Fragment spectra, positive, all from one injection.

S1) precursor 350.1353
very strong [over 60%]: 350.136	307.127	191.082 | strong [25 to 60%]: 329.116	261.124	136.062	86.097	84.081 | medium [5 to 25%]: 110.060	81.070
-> Tentative composition C16H20N3O6+. A better scan would help confirm this. tR 188 s.
Annotated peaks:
350.136 C16H20N3O6+ precursor
261.124 C14H17N2O3+ (loss of C2H3NO3)
191.082 C10H11N2O2+
110.060 C6H8NO+
86.097 C5H12N+
84.081 C5H10N+
81.070 C6H9+

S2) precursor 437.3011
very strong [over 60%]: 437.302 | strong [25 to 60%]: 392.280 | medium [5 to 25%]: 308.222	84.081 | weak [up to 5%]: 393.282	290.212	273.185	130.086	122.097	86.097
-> Mass differences fit CH3NO to 392.280. Formula candidates: C24H41N2O5+, score 0.71. Under C24H41N2O5+: main product ions: 392.280 C23H38NO4+, 308.222 C18H30NO3+, 290.212 C18H28NO2+, 130.086 C6H12NO2+, 122.097 C8H12N+, 86.097 C5H12N+, 84.081 C5H10N+. tR 189 s.

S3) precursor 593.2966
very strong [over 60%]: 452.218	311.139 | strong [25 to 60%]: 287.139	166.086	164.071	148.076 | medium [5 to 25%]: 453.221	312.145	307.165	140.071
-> C32H41N4O7+; most likely C32H40N4O7 as [M+H]+. No structure assigned. Likely class: Tetrapyrroles and derivatives. tR 189 s.
Annotated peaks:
452.218 C25H30N3O5+
312.145 C15H22NO6+
311.139 C18H19N2O3+
307.165 C16H23N2O4+
287.139 C16H19N2O3+
166.086 C9H12NO2+
164.071 C9H10NO2+
148.076 C9H10NO+
140.071 C7H10NO2+

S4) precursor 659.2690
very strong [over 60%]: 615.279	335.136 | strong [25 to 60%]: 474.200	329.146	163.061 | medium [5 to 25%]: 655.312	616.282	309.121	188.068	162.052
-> Tentative composition C33H40N4NaO9+. Likely class: Tetrapyrroles and derivatives. tR 190 s.
Annotated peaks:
615.279 C32H40N4NaO7+ (loss of CO2)
474.200 C25H29N3NaO5+

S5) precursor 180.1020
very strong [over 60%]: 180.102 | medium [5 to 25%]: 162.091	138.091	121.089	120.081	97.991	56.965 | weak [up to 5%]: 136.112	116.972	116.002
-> The ion is C10H14NO2+. tR 190 s.
Annotated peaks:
180.102 C10H14NO2+ precursor
162.091 C10H12NO+ (loss of H2O)
138.091 C8H12NO+ (loss of C2H2O)
136.112 C9H14N+ (loss of CO2)
121.089 C8H11N+•
120.081 C8H10N+ (loss of C2H4O2)

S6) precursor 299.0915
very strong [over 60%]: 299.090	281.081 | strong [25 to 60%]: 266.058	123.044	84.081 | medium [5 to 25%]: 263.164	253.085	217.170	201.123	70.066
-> Mass differences fit H2O to 281.081, CH2O2 to 253.085. Low-mass fragments fit 123.044 C7H7O2+, 84.081 C5H10N+, 70.066 C4H8N+. Commonly read as 84.081 (lysine or pipecolate immonium), 70.066 (proline immonium), though other structures fit. tR 191 s.

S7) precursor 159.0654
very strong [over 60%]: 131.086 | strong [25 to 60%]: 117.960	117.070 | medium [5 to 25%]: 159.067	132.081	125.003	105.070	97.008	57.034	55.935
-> Tentative composition C7H11O4+. A better scan would help confirm this. tR 191 s.

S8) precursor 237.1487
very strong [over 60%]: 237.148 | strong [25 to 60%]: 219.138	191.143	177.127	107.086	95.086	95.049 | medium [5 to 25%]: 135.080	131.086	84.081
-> Mass differences fit H2O to 219.138, CH2O2 to 191.143, C2H4O2 to 177.127. Low-mass fragments fit 131.086 C10H11+, 107.086 C8H11+, 95.086 C7H11+, 95.049 C6H7O+, 84.081 C5H10N+. Commonly read as 84.081 (lysine or pipecolate immonium), though other structures fit. tR 191 s.

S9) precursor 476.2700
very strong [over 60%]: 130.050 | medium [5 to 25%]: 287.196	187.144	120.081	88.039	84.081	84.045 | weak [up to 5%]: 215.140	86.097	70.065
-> Low-mass fragments fit 130.050 C5H8NO3+, 120.081 C8H10N+, 88.039 C3H6NO2+, 84.081 C5H10N+, 84.045 C4H6NO+. Commonly read as 84.045 (glutamate or glutamine fragment), though other structures fit. tR 192 s.

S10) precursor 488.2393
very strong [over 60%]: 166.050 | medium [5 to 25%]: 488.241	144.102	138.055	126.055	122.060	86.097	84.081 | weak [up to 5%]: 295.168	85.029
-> Low-mass fragments fit 126.055 C6H8NO2+, 122.060 C7H8NO+, 86.097 C5H12N+, 84.081 C5H10N+. Commonly read as 86.097 (leucine or isoleucine immonium), though other structures fit. Formula candidates: C25H34N3O7+, score 0.46. tR 192 s.

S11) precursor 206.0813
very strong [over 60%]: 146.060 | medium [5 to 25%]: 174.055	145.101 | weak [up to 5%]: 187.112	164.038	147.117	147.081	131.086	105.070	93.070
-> C11H12NO3+; most likely C11H11NO3 as [M+H]+. No structure assigned. tR 193 s.
Annotated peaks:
174.055 C10H8NO2+ (loss of CH4O)
147.081 C10H11O+ (loss of CHNO2)
146.060 C9H8NO+ (loss of C2H4O2)
105.070 C8H9+
93.070 C7H9+

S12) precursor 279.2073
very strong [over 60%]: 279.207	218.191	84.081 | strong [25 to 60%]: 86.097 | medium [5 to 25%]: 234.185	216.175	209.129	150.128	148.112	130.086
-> Tentative composition C16H27N2O2+. A better scan would help confirm this. tR 193 s.
Annotated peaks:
279.207 C16H27N2O2+ precursor
234.185 C15H24NO+ (loss of CH3NO)
218.191 C15H24N+ (loss of CH3NO2)
216.175 C15H22N+ (loss of CH5NO2)
209.129 C11H17N2O2+ (loss of C5H10)
150.128 C10H16N+
148.112 C10H14N+
130.086 C6H12NO2+
86.097 C5H12N+
84.081 C5H10N+

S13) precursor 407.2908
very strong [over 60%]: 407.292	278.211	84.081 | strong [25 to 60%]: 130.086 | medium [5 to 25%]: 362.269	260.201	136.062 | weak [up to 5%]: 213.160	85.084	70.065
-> Low-mass fragments fit 136.062 C5H6N5+, 130.086 C6H12NO2+, 84.081 C5H10N+. Commonly read as 136.062 (protonated adenine), 84.081 (lysine or pipecolate immonium), though other structures fit. Formula candidates: C23H39N2O4+, score 0.43. tR 194 s.

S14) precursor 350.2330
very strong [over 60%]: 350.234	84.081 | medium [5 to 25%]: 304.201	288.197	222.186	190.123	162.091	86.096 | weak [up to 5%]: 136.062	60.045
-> Tentative composition C20H32NO4+. tR 194 s.
Annotated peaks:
350.234 C20H32NO4+ precursor
288.197 C18H26NO2+ (loss of C2H6O2)
222.186 C14H24NO+
190.123 C12H16NO+
162.091 C10H12NO+
86.096 C5H12N+
84.081 C5H10N+
60.045 C2H6NO+

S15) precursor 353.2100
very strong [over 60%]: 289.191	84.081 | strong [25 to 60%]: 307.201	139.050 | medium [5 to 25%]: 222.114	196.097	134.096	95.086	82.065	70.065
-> Low-mass fragments fit 139.050 C6H7N2O2+, 134.096 C9H12N+, 95.086 C7H11+, 84.081 C5H10N+, 82.065 C5H8N+, 70.065 C4H8N+. Commonly read as 84.081 (lysine or pipecolate immonium), though other structures fit. tR 194 s.

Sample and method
Organism: Mus musculus
Acquired on: Q Exactive
Study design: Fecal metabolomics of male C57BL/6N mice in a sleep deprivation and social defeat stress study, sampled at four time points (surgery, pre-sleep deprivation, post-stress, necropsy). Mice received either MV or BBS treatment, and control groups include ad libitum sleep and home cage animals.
Extract: methanol-water (1:1)
Treatment: MV
Latitude and longitude as deposited: 42.06 N, 87.67 W
Method: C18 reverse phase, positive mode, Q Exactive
Strain: C57BL/6N
Time: post stress
Material: stool
Sleep: ad libitum
Title: ONR Primary - Stool
